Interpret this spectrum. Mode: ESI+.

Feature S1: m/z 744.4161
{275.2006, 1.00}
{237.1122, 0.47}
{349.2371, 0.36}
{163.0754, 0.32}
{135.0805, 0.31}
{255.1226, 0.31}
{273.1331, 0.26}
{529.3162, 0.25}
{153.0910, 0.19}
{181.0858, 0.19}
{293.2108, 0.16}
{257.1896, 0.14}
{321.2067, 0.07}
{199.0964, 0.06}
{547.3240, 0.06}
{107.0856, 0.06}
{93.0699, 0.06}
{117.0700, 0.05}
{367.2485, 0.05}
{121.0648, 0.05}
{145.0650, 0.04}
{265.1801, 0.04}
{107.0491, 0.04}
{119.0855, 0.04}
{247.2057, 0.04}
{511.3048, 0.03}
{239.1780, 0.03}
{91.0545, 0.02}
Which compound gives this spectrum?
Formula candidates: C37H62NO14+ (score 0.69, explains 91%). If right, neutral C37H58O14, [M+NH4]+. Under C37H62NO14+: main product ions: 367.2485 C21H35O5+, 349.2371 C21H33O4+, 321.2067 C19H29O4+, 293.2108 C18H29O3+, 275.2006 C18H27O2+, 273.1331 C13H21O6+, 265.1801 C16H25O3+, 257.1896 C18H25O+, 255.1226 C13H19O5+, 237.1122 C13H17O4+, 199.0964 C10H15O4+, 181.0858 C10H13O3+, 163.0754 C10H11O2+, 153.0910 C9H13O2+, 145.0650 C10H9O+, 135.0805 C9H11O+, 121.0648 C8H9O+, 117.0700 C9H9+, 107.0856 C8H11+, 93.0699 C7H9+. RT 534 s.

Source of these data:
Organism: Arabidopsis thaliana
Instrument: Q Exactive
This injection: genotype: tt4-2 mutant expressing kava SPS1
Dataset: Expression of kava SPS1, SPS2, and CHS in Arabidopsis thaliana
